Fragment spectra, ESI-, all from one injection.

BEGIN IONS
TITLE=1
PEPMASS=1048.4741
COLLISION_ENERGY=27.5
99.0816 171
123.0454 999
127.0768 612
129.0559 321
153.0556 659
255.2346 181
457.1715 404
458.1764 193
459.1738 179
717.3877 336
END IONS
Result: By mass alone: 129.0559 C6H9O3-, 127.0768 C7H11O2-, 123.0454 C7H7O2-, 99.0816 C6H11O-.

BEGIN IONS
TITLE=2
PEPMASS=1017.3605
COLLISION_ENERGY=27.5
123.0453 154 C7H7O2-
127.0766 345 C7H11O2-
138.0323 80
147.0452 224 C9H7O2-
153.0558 999 C8H9O3-
161.0608 187 C10H9O2-
171.0663 243 C8H11O4-
439.1609 785
569.2025 146
749.2665 225 C36H45O17-
END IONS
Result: [M-H]- of C49H62O23; a weak lead is CC(C)CC(CC(=O)OCc1ccc(OC2OC(CO)C(O)C(O)C2O)cc1)(OC1OC(COC(=O)C=Cc2ccccc2)C(O)C(O)C1O)C(=O)OCc1ccc(OC2OC(CO)C(O)C(O)C2O)cc1 or something close to it. Likely class: Organooxygen compounds.
Chance of each structure for C49H62O23 [M-H]-: CC(C)CC(CC(=O)OCc1ccc(OC2OC(CO)C(O)C(O)C2O)cc1)(OC1OC(COC(=O)C=Cc2ccccc2)C(O)C(O)C1O)C(=O)OCc1ccc(OC2OC(CO)C(O)C(O)C2O)cc1, p=26%; CC(C)CC(CC(=O)OCc1ccc(OC2OC(CO)C(O)C(O)C2O)cc1)(OC1OC(CO)C(OC(=O)C=Cc2ccccc2)C(O)C1O)C(=O)OCc1ccc(OC2OC(CO)C(O)C(O)C2O)cc1, p=11%; CC(C)CC(CC(=O)OCc1ccc(OC2OC(CO)C(O)C(O)C2O)cc1)(OC1OC(CO)C(O)C(OC(=O)C=Cc2ccccc2)C1O)C(=O)OCc1ccc(OC2OC(CO)C(O)C(O)C2O)cc1, p=4%; other, p=59%

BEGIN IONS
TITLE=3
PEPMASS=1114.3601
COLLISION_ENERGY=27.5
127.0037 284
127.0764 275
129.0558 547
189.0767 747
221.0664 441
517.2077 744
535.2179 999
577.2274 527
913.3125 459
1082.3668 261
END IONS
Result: By mass alone: 129.0558 C6H9O3-, 127.0764 C7H11O2-, 127.0037 C5H3O4-.

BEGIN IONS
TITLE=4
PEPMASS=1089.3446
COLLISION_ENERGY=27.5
123.0452 176 C7H7O2-
127.0765 376 C7H11O2-
147.0452 187 C9H7O2-
153.0557 979 C8H9O3-
161.0608 134 C10H9O2-
171.0662 274 C8H11O4-
439.1606 999
517.2076 112
569.2027 132
749.2653 405
END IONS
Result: C51H61O26-; most likely C51H62O26 as [M-H]-. No structure assigned.

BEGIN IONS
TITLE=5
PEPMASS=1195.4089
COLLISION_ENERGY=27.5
119.0503 932 C8H7O-
127.0765 308 C7H11O2-
145.0295 382 C9H5O2-
153.0557 743 C8H9O3-
161.0605 260 C10H9O2-
163.0401 869 C9H7O3-
171.0662 250 C8H11O4-
205.0505 299 C11H9O4-
325.0927 456
439.1607 999
END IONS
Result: Ion formula C55H71O29-; adduct and structure open.

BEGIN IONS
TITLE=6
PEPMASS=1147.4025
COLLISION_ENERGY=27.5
123.0453 140 C7H7O2-
127.0766 369 C7H11O2-
147.0453 369 C9H7O2-
153.0558 999 C8H9O3-
161.0607 250 C10H9O2-
171.0663 229 C8H11O4-
189.0557 122 C11H9O3-
439.1609 848
569.2027 256
879.3079 159
END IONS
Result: C58H67O24-; most likely C58H68O24 as [M-H]-. No structure assigned. Likely class: Organooxygen compounds.

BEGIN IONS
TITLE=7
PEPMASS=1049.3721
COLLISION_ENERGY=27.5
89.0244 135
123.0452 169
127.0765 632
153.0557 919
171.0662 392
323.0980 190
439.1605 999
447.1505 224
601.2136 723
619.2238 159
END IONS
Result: Ion formula C46H65O27-; adduct and structure open.

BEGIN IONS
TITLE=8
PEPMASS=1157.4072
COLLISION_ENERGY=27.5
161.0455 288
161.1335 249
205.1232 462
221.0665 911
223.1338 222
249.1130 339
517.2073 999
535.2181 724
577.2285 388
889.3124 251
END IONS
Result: Not annotated.

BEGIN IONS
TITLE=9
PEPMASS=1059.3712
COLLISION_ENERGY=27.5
123.0452 186 C7H7O2-
127.0764 258 C7H11O2-
138.0322 91
147.0452 294 C9H7O2-
153.0557 999 C8H9O3-
161.0605 145 C10H9O2-
171.0662 156 C8H11O4-
439.1607 745
569.2023 109
791.2762 317
END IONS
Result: [M-H]- of C51H64O24; a weak lead is Gymnoside VII, CC(=O)OCC1OC(OC(CC(=O)OCc2ccc(OC3OC(CO)C(O)C(O)C3O)cc2)(CC(C)C)C(=O)OCc2ccc(OC3OC(CO)C(O)C(O)C3O)cc2)C(O)C(OC(=O)C=Cc2ccccc2)C1O or something close to it. Likely class: Organooxygen compounds.
Chance of each structure for C51H64O24 [M-H]-: Gymnoside VII, CC(=O)OCC1OC(OC(CC(=O)OCc2ccc(OC3OC(CO)C(O)C(O)C3O)cc2)(CC(C)C)C(=O)OCc2ccc(OC3OC(CO)C(O)C(O)C3O)cc2)C(O)C(OC(=O)C=Cc2ccccc2)C1O, p=18%; Gymnoside IX, CC(=O)OCC1OC(OC(CC(=O)OCc2ccc(OC3OC(CO)C(O)C(O)C3O)cc2)(CC(C)C)C(=O)OCc2ccc(OC3OC(CO)C(O)C(O)C3O)cc2)C(O)C(O)C1OC(=O)C=Cc1ccccc1, p=7%; other, p=75%

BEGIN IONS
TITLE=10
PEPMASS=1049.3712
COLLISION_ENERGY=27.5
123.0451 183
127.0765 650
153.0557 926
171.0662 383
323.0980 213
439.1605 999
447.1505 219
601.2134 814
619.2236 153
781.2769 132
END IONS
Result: Ion formula C46H65O27-; adduct and structure open.

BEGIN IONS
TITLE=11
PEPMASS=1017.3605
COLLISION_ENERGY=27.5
123.0452 171 C7H7O2-
127.0765 349 C7H11O2-
138.0322 78
147.0452 275 C9H7O2-
153.0557 999 C8H9O3-
161.0608 181 C10H9O2-
171.0662 242 C8H11O4-
189.0557 63 C11H9O3-
439.1606 916
749.2656 275
END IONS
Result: [M-H]- of C49H62O23; a weak lead is CC(C)CC(CC(=O)OCc1ccc(OC2OC(CO)C(O)C(O)C2O)cc1)(OC1OC(COC(=O)C=Cc2ccccc2)C(O)C(O)C1O)C(=O)OCc1ccc(OC2OC(CO)C(O)C(O)C2O)cc1 or something close to it. Likely class: Organooxygen compounds.
Chance of each structure for C49H62O23 [M-H]-: CC(C)CC(CC(=O)OCc1ccc(OC2OC(CO)C(O)C(O)C2O)cc1)(OC1OC(COC(=O)C=Cc2ccccc2)C(O)C(O)C1O)C(=O)OCc1ccc(OC2OC(CO)C(O)C(O)C2O)cc1, p=26%; CC(C)CC(CC(=O)OCc1ccc(OC2OC(CO)C(O)C(O)C2O)cc1)(OC1OC(CO)C(OC(=O)C=Cc2ccccc2)C(O)C1O)C(=O)OCc1ccc(OC2OC(CO)C(O)C(O)C2O)cc1, p=11%; CC(C)CC(CC(=O)OCc1ccc(OC2OC(CO)C(O)C(O)C2O)cc1)(OC1OC(CO)C(O)C(OC(=O)C=Cc2ccccc2)C1O)C(=O)OCc1ccc(OC2OC(CO)C(O)C(O)C2O)cc1, p=4%; other, p=59%

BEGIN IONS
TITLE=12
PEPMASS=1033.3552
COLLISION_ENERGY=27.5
117.0346 216 C8H5O-
123.0452 407 C7H7O2-
127.0764 236 C7H11O2-
129.0558 235 C6H9O3-
145.0294 999 C9H5O2-
307.0820 266
431.1341 337
457.1712 259
603.2076 412
765.2601 292
END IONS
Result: [M-H]- of C49H62O24; a weak lead is CC(C)CC(CC(=O)OCc1ccc(OC2OC(CO)C(O)C(O)C2O)cc1)(OC1OC(CO)C(O)C(O)C1OC(=O)C=Cc1ccc(O)cc1)C(=O)OCc1ccc(OC2OC(CO)C(O)C(O)C2O)cc1 or something close to it.
Chance of each structure for C49H62O24 [M-H]-: CC(C)CC(CC(=O)OCc1ccc(OC2OC(CO)C(O)C(O)C2O)cc1)(OC1OC(CO)C(O)C(O)C1OC(=O)C=Cc1ccc(O)cc1)C(=O)OCc1ccc(OC2OC(CO)C(O)C(O)C2O)cc1, p=20%; other, p=80%

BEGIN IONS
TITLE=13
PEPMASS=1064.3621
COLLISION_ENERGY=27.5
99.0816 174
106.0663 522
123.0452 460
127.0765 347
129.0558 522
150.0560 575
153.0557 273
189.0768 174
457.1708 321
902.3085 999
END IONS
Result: By mass alone: 150.0560 C8H8NO2-, 129.0558 C6H9O3-, 127.0765 C7H11O2-, 123.0452 C7H7O2-, 106.0663 C7H8N-, 99.0816 C6H11O-.

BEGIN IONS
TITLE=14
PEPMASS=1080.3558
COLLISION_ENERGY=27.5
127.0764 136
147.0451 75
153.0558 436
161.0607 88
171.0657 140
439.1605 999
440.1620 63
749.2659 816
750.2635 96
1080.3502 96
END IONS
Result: By mass alone: 153.0558 C8H9O3-, 127.0764 C7H11O2-.

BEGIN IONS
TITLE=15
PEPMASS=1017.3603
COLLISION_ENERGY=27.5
123.0453 166 C7H7O2-
127.0765 357 C7H11O2-
138.0322 81
147.0451 212 C9H7O2-
153.0557 999 C8H9O3-
161.0608 164 C10H9O2-
171.0662 241 C8H11O4-
439.1606 845
569.2026 153
749.2657 254
END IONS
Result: [M-H]- of C49H62O23; a weak lead is CC(C)CC(CC(=O)OCc1ccc(OC2OC(CO)C(O)C(O)C2O)cc1)(OC1OC(COC(=O)C=Cc2ccccc2)C(O)C(O)C1O)C(=O)OCc1ccc(OC2OC(CO)C(O)C(O)C2O)cc1 or something close to it. Likely class: Organooxygen compounds.
Chance of each structure for C49H62O23 [M-H]-: CC(C)CC(CC(=O)OCc1ccc(OC2OC(CO)C(O)C(O)C2O)cc1)(OC1OC(COC(=O)C=Cc2ccccc2)C(O)C(O)C1O)C(=O)OCc1ccc(OC2OC(CO)C(O)C(O)C2O)cc1, p=26%; CC(C)CC(CC(=O)OCc1ccc(OC2OC(CO)C(O)C(O)C2O)cc1)(OC1OC(CO)C(OC(=O)C=Cc2ccccc2)C(O)C1O)C(=O)OCc1ccc(OC2OC(CO)C(O)C(O)C2O)cc1, p=11%; CC(C)CC(CC(=O)OCc1ccc(OC2OC(CO)C(O)C(O)C2O)cc1)(OC1OC(CO)C(O)C(OC(=O)C=Cc2ccccc2)C1O)C(=O)OCc1ccc(OC2OC(CO)C(O)C(O)C2O)cc1, p=4%; other, p=59%

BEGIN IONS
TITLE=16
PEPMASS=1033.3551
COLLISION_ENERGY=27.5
123.0452 485 C7H7O2-
127.0765 369 C7H11O2-
129.0558 470 C6H9O3-
145.0295 999 C9H5O2-
153.0557 409 C8H9O3-
307.0822 275
431.1343 724
457.1714 513
603.2079 299
871.3028 270
END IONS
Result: [M-H]- of C49H62O24; a weak lead is CC(C)CC(CC(=O)OCc1ccc(OC2OC(CO)C(O)C(O)C2O)cc1)(OC1OC(CO)C(O)C(O)C1OC(=O)C=Cc1ccc(O)cc1)C(=O)OCc1ccc(OC2OC(CO)C(O)C(O)C2O)cc1 or something close to it.
Chance of each structure for C49H62O24 [M-H]-: CC(C)CC(CC(=O)OCc1ccc(OC2OC(CO)C(O)C(O)C2O)cc1)(OC1OC(CO)C(O)C(O)C1OC(=O)C=Cc1ccc(O)cc1)C(=O)OCc1ccc(OC2OC(CO)C(O)C(O)C2O)cc1, p=20%; other, p=80%

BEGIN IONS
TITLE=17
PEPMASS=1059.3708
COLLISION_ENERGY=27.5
123.0452 147 C7H7O2-
127.0765 343 C7H11O2-
138.0323 80
147.0452 156 C9H7O2-
153.0557 999 C8H9O3-
171.0662 231 C8H11O4-
439.1605 761
440.1636 63
569.2020 180
791.2761 198
END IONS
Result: [M-H]- of C51H64O24; a weak lead is Gymnoside VII, CC(=O)OCC1OC(OC(CC(=O)OCc2ccc(OC3OC(CO)C(O)C(O)C3O)cc2)(CC(C)C)C(=O)OCc2ccc(OC3OC(CO)C(O)C(O)C3O)cc2)C(O)C(OC(=O)C=Cc2ccccc2)C1O or something close to it. Likely class: Organooxygen compounds.
Chance of each structure for C51H64O24 [M-H]-: Gymnoside VII, CC(=O)OCC1OC(OC(CC(=O)OCc2ccc(OC3OC(CO)C(O)C(O)C3O)cc2)(CC(C)C)C(=O)OCc2ccc(OC3OC(CO)C(O)C(O)C3O)cc2)C(O)C(OC(=O)C=Cc2ccccc2)C1O, p=18%; Gymnoside IX, CC(=O)OCC1OC(OC(CC(=O)OCc2ccc(OC3OC(CO)C(O)C(O)C3O)cc2)(CC(C)C)C(=O)OCc2ccc(OC3OC(CO)C(O)C(O)C3O)cc2)C(O)C(O)C1OC(=O)C=Cc1ccccc1, p=7%; other, p=75%

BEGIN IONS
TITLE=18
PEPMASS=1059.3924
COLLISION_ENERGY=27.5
123.0452 309 C7H7O2-
127.0765 278 C7H11O2-
129.0558 158 C6H9O3-
138.0322 87
153.0557 999 C8H9O3-
171.0662 184 C8H11O4-
439.1606 723
457.1710 146
619.2236 177
1059.3884 68 C48H67O26- precursor
END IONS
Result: C48H67O26-; most likely C48H68O26 as [M-H]-. No structure assigned.

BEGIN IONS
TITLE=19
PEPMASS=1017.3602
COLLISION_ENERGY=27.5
123.0452 157 C7H7O2-
127.0765 370 C7H11O2-
138.0323 85
147.0451 219 C9H7O2-
153.0556 999 C8H9O3-
161.0608 130 C10H9O2-
171.0661 246 C8H11O4-
439.1605 719
569.2021 94
749.2656 223
END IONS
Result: [M-H]- of C49H62O23; a weak lead is CC(C)CC(CC(=O)OCc1ccc(OC2OC(CO)C(O)C(O)C2O)cc1)(OC1OC(COC(=O)C=Cc2ccccc2)C(O)C(O)C1O)C(=O)OCc1ccc(OC2OC(CO)C(O)C(O)C2O)cc1 or something close to it.
Chance of each structure for C49H62O23 [M-H]-: CC(C)CC(CC(=O)OCc1ccc(OC2OC(CO)C(O)C(O)C2O)cc1)(OC1OC(COC(=O)C=Cc2ccccc2)C(O)C(O)C1O)C(=O)OCc1ccc(OC2OC(CO)C(O)C(O)C2O)cc1, p=26%; CC(C)CC(CC(=O)OCc1ccc(OC2OC(CO)C(O)C(O)C2O)cc1)(OC1OC(CO)C(OC(=O)C=Cc2ccccc2)C(O)C1O)C(=O)OCc1ccc(OC2OC(CO)C(O)C(O)C2O)cc1, p=11%; CC(C)CC(CC(=O)OCc1ccc(OC2OC(CO)C(O)C(O)C2O)cc1)(OC1OC(CO)C(O)C(OC(=O)C=Cc2ccccc2)C1O)C(=O)OCc1ccc(OC2OC(CO)C(O)C(O)C2O)cc1, p=4%; other, p=59%

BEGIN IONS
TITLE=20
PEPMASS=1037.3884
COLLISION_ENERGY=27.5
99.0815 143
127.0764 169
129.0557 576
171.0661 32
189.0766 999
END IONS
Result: By mass alone: 129.0557 C6H9O3-, 127.0764 C7H11O2-, 99.0815 C6H11O-.

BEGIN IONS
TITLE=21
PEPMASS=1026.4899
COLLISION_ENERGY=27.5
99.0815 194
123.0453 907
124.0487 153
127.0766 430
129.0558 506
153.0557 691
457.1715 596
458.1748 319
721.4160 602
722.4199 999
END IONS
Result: By mass alone: 153.0557 C8H9O3-, 129.0558 C6H9O3-, 127.0766 C7H11O2-, 123.0453 C7H7O2-, 99.0815 C6H11O-.

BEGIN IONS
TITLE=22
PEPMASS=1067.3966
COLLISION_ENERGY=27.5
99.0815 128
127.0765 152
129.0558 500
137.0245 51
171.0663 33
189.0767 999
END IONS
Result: By mass alone: 137.0245 C7H5O3-, 129.0558 C6H9O3-, 127.0765 C7H11O2-, 99.0815 C6H11O-.

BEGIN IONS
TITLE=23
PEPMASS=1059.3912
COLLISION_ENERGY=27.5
99.0816 388 C6H11O-
123.0452 999 C7H7O2-
127.0765 589 C7H11O2-
129.0558 192 C6H9O3-
153.0557 651 C8H9O3-
161.0457 54 C6H9O5-
171.0662 136 C8H11O4-
285.0978 241
457.1713 762
458.1745 47
END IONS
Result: C48H67O26-; most likely C48H68O26 as [M-H]-. No structure assigned.

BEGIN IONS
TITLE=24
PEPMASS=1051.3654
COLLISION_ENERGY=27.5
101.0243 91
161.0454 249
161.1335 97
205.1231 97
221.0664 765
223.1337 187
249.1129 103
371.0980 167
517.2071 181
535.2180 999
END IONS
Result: By mass alone: 101.0243 C4H5O3-.

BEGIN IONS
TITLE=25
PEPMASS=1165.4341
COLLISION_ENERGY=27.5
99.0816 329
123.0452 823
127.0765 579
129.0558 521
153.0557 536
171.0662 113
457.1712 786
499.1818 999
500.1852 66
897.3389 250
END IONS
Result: By mass alone: 153.0557 C8H9O3-, 129.0558 C6H9O3-, 127.0765 C7H11O2-, 123.0452 C7H7O2-, 99.0816 C6H11O-.

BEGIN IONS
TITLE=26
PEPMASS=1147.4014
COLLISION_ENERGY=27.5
123.0452 147 C7H7O2-
127.0765 397 C7H11O2-
147.0452 264 C9H7O2-
153.0557 999 C8H9O3-
161.0608 144 C10H9O2-
171.0662 195 C8H11O4-
421.1503 100
439.1607 327
569.2022 696
879.3071 93
END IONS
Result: C58H67O24-; most likely C58H68O24 as [M-H]-. No structure assigned.

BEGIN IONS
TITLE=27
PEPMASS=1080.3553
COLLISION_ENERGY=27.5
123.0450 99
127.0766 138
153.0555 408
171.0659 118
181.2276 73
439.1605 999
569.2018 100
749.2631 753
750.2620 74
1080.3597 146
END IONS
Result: By mass alone: 127.0766 C7H11O2-, 123.0450 C7H7O2-.

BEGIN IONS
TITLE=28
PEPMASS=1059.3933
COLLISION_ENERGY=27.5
123.0453 693 C7H7O2-
127.0766 491 C7H11O2-
129.0559 891 C6H9O3-
153.0558 999 C8H9O3-
171.0663 259 C8H11O4-
439.1610 410 C21H27O10-
457.1716 873 C21H29O11-
619.2244 387 C27H39O16-
879.3282 107
1059.3921 195 C48H67O26- precursor
END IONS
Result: Ion formula probably C48H67O26-.

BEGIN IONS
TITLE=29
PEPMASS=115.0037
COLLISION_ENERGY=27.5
69.8815 96
69.8845 34
71.0138 999 C3H3O2-
115.0036 103 C4H3O4- precursor
END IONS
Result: [M-H]- of C4H4O4; best candidate, uncertain: Fumaric acid, O=C(O)C=CC(=O)O.
Chance of each structure for C4H4O4 [M-H]-: Fumaric acid, O=C(O)C=CC(=O)O, p=63%; 2-formyl-3-hydroxyprop-2-enoic acid, O=CC(=CO)C(=O)O, p=3%; O=CC=C(O)C(=O)O (in silico), p=3%; other, p=31%

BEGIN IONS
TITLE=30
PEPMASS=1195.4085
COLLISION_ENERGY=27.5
119.0502 916 C8H7O-
127.0764 309 C7H11O2-
145.0295 388 C9H5O2-
153.0557 751 C8H9O3-
161.0607 249 C10H9O2-
163.0400 877 C9H7O3-
171.0662 254 C8H11O4-
205.0504 310 C11H9O4-
325.0926 481
439.1606 999
END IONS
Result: Ion formula C55H71O29-; adduct and structure open. Likely class: Organooxygen compounds.

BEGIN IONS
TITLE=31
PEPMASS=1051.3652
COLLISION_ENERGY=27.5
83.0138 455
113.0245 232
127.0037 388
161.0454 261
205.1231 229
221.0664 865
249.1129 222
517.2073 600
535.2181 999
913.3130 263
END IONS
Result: By mass alone: 127.0037 C5H3O4-, 113.0245 C5H5O3-, 83.0138 C4H3O2-. Commonly read as 113.0245 (hexuronic acid or hexose fragment), though other structures fit.

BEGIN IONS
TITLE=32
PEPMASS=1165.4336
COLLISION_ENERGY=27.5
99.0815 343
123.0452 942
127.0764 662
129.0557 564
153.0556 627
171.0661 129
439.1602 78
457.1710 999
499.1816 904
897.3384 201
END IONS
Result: By mass alone: 129.0557 C6H9O3-, 127.0764 C7H11O2-, 123.0452 C7H7O2-, 99.0815 C6H11O-.

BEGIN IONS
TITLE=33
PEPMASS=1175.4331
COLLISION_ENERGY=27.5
127.0765 842 C7H11O2-
147.0450 63 C9H7O2-
171.0662 543 C8H11O4-
481.1710 999
482.1744 66
END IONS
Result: Ion formula probably C60H71O24-.

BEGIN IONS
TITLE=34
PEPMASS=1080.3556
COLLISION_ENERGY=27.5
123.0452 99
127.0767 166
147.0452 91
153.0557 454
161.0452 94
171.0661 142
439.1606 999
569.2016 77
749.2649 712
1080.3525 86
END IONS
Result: By mass alone: 153.0557 C8H9O3-, 127.0767 C7H11O2-, 123.0452 C7H7O2-.

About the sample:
Species named by the depositors: Bletilla striata
MS platform: Q Exactive
Data set: Reference metabolome of Bletilla striata, several tissues, redundant spectra removed
